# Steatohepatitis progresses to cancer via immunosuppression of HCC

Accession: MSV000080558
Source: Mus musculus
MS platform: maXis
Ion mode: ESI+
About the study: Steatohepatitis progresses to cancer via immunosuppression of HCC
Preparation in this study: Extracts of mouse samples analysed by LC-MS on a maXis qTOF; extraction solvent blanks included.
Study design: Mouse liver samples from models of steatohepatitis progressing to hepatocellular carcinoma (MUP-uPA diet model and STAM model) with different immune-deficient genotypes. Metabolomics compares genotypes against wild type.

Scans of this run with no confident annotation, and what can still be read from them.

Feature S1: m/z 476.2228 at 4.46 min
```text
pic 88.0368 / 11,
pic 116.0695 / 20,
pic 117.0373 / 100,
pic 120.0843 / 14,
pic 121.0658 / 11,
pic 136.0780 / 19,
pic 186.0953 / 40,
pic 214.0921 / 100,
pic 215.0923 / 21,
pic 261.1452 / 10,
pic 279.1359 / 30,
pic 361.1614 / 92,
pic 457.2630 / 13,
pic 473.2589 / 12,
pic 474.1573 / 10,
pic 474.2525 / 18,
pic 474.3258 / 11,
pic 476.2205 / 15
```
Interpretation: Low-mass fragments fit 121.0658 C8H9O+.

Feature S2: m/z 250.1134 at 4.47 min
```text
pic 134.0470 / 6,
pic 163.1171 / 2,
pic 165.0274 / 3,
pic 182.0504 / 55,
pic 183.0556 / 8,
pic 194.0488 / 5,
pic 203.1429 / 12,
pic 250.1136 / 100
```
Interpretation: [M+H]+ of C11H15N5S; best candidate, uncertain: N-(3-methylbut-2-enyl)-2-methylsulfanyl-7H-purin-6-amine, CSc1nc(NCC=C(C)C)c2[nH]cnc2n1.
Annotated peaks: 250.1136 = C11H16N5S+ (precursor); 194.0488 = C7H8N5S+ (C4H8 lost); 182.0504 = C6H8N5S+ (C5H8 lost); 134.0470 = C5H4N5+
Possible structures for C11H15N5S [M+H]+ (probability): N-(3-methylbut-2-enyl)-2-methylsulfanyl-7H-purin-6-amine, CSc1nc(NCC=C(C)C)c2[nH]cnc2n1: 55%; something else: 45%

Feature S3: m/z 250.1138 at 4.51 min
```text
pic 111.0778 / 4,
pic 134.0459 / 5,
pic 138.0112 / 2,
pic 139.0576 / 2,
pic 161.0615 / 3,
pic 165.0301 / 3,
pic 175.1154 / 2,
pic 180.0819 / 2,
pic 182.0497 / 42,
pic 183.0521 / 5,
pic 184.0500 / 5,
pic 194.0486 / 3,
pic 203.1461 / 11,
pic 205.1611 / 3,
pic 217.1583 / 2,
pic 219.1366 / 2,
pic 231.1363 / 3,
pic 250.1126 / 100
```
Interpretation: [M+H]+ of C11H15N5S; best candidate, uncertain: N-(3-methylbut-2-enyl)-2-methylsulfanyl-7H-purin-6-amine, CSc1nc(NCC=C(C)C)c2[nH]cnc2n1.
Annotated peaks: 250.1126 = C11H16N5S+ (precursor); 182.0497 = C6H8N5S+ (C5H8 lost); 139.0576 = C8H11S+; 134.0459 = C5H4N5+
Possible structures for C11H15N5S [M+H]+ (probability): N-(3-methylbut-2-enyl)-2-methylsulfanyl-7H-purin-6-amine, CSc1nc(NCC=C(C)C)c2[nH]cnc2n1: 52%; something else: 48%

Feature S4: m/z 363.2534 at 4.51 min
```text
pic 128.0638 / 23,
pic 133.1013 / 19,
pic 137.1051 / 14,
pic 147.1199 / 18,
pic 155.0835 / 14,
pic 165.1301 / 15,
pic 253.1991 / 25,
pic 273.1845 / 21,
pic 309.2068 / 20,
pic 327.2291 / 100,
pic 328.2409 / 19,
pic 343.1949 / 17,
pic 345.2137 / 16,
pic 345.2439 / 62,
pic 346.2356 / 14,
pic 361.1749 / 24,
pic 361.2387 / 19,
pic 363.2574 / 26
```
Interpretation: Ion formula C22H35O4+; adduct and structure open.

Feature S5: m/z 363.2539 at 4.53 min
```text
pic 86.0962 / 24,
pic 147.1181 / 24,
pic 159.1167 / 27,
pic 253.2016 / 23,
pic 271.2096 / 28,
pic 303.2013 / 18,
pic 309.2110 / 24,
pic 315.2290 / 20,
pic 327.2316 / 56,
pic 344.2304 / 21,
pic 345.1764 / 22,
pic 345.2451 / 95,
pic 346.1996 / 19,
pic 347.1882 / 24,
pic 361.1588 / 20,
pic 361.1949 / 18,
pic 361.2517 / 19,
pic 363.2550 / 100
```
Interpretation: Losses from the precursor: H2O to 345.2451, 2 H2O to 327.2316. Low-mass fragments fit 147.1181 C11H15+, 86.0962 C5H12N+. Possible markers: 86.0962 (leucine or isoleucine immonium).

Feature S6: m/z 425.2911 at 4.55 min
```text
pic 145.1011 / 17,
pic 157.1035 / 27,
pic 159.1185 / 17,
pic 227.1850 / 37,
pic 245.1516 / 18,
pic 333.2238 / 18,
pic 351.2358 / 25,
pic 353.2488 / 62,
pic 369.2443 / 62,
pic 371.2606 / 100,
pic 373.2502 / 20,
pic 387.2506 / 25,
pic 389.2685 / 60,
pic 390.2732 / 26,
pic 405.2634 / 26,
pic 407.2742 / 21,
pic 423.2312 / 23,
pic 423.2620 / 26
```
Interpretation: C24H41O6+; most likely C24H40O6 as [M+H]+. No structure assigned.

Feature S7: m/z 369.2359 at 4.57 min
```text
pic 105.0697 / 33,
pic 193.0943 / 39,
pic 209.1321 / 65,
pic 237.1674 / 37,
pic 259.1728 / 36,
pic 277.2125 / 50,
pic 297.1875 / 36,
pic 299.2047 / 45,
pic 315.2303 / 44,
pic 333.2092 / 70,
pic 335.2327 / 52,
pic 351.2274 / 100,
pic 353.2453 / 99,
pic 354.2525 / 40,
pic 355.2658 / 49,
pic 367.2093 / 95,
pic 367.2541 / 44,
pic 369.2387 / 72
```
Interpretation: Unassigned.

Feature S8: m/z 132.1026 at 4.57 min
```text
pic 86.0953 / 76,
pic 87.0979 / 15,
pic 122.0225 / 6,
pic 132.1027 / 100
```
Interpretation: Best ion formula, uncertain: C6H14NO2+. This scan alone may not settle the call.

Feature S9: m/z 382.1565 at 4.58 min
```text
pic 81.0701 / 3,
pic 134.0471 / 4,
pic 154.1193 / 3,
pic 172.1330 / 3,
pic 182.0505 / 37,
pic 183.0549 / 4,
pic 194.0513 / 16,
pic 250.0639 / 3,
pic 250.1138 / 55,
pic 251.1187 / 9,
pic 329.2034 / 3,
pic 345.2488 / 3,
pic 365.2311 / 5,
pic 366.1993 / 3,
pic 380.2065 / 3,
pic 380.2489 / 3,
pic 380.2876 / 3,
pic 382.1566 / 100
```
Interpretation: Likely CSc1nc(NCC=C(C)C)c2ncn(C3OC(CO)C(O)C3O)c2n1 (C16H23N5O4S, [M+H]+). Class: Purine nucleosides.
Annotated peaks: 382.1566 = C16H24N5O4S+ (precursor); 250.1138 = C11H16N5S+ (piece *n1cnc2c(NCC=C(C)C)nc(SC)nc21); 250.0639 = C11H12N3O2S+; 182.0505 = C6H8N5S+; 172.1330 = C9H18NO2+; 134.0471 = C5H4N5+; 81.0701 = C6H9+
Possible structures for C16H23N5O4S [M+H]+ (probability): CSc1nc(NCC=C(C)C)c2ncn(C3OC(CO)C(O)C3O)c2n1: 73%; something else: 27%

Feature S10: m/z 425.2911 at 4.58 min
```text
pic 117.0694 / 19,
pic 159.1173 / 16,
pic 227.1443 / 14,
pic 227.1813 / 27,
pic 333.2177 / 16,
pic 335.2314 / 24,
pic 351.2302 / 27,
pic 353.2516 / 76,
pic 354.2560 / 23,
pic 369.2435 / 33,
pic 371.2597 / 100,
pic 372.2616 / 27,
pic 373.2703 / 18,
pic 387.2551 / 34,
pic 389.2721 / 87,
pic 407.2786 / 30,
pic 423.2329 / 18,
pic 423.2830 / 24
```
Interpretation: C24H41O6+; most likely C24H40O6 as [M+H]+. No structure assigned.

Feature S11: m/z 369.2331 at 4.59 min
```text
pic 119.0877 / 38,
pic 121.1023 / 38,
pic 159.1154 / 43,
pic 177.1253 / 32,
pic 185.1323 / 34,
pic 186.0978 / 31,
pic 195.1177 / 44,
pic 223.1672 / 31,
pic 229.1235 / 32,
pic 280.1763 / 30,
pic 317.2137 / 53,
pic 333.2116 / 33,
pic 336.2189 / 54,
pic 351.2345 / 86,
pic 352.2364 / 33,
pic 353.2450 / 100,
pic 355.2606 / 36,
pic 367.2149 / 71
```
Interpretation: Losses from the precursor: 2 H2O to 333.2116. Low-mass fragments fit 121.1023 C9H13+.

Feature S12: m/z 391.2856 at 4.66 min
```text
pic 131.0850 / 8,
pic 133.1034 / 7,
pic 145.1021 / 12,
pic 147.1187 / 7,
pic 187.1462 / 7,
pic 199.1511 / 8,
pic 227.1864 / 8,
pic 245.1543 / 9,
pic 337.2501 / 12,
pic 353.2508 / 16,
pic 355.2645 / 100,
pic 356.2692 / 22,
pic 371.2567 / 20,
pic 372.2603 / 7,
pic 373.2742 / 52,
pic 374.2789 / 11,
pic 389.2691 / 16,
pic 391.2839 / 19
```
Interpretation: [M+H-H2O]+ of C24H40O5; a weak lead is cholic acid, CC(CCC(=O)O)C1CCC2C3C(O)CC4CC(O)CCC4(C)C3CC(O)C12C or something close to it.
Annotated peaks: 391.2839 = C24H39O4+ (precursor); 373.2742 = C24H37O3+ (H2O lost); 355.2645 = C24H35O2+ (2 H2O lost); 245.1543 = C16H21O2+; 145.1021 = C11H13+; 131.0850 = C10H11+
Possible structures (probability): 3beta-Hydroxy-11-oxo-5beta-cholan-24-oic Acid, CC(CCC(=O)O)C1CCC2C3CCC4CC(O)CCC4(C)C3C(=O)CC12C as [M+H]+: 6%; cholic acid, CC(CCC(=O)O)C1CCC2C3C(O)CC4CC(O)CCC4(C)C3CC(O)C12C as [M+H-H2O]+: 4%; 3a,7k-chenodeoxy-cholic-acid, CC(CCC(=O)O)C1CCC2C3C(=O)CC4CC(O)CCC4(C)C3CCC12C as [M+H]+: 4%; something else: 86%

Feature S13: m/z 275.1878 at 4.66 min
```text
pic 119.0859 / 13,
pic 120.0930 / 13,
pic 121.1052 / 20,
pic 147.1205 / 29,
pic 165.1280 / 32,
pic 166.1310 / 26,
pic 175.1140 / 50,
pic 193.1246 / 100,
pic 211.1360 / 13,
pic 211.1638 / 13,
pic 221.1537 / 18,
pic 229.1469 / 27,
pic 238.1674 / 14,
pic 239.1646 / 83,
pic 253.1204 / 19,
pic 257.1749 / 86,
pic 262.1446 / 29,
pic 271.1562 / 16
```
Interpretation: Best ion formula, uncertain: C14H27O5+. This scan alone may not settle the call. Some main peaks are unassigned, so the spectrum may be mixed.

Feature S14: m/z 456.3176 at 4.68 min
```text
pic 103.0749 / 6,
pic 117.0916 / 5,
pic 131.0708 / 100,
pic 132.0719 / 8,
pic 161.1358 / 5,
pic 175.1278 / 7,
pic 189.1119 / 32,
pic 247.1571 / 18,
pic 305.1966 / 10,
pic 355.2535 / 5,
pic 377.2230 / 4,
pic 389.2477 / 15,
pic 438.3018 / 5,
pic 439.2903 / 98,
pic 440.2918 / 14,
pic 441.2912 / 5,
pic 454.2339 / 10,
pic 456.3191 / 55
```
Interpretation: C21H46NO9+; most likely C21H42O9 as [M+NH4]+. No structure assigned.
Annotated peaks: 456.3191 = C21H46NO9+ (precursor); 439.2903 = C21H43O9+ (NH3 lost); 247.1571 = C15H21NO2+•; 189.1119 = C9H17O4+; 131.0708 = C6H11O3+; 117.0916 = C6H13O2+; 103.0749 = C5H11O2+
Possible structures for C21H42O9 [M+NH4]+ (probability): CC(O)COC(C)COC(C)COC(C)COC(C)COC(C)COC(C)C(=O)O (in silico): 19%; CC(O)COC(C)COC(C)COC(C)COC(C)COC(C)COCCC(=O)O: 4%; something else: 77%

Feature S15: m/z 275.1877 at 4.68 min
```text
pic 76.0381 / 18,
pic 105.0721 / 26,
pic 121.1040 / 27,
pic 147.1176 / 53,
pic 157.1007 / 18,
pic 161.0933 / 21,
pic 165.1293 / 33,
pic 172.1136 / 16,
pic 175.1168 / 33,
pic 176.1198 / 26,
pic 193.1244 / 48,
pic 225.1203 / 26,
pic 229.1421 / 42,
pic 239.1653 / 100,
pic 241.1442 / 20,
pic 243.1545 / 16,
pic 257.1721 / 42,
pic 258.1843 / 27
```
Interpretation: Best ion formula, uncertain: C14H27O5+. This scan alone may not settle the call. Some main peaks are unassigned, so the spectrum may be mixed.
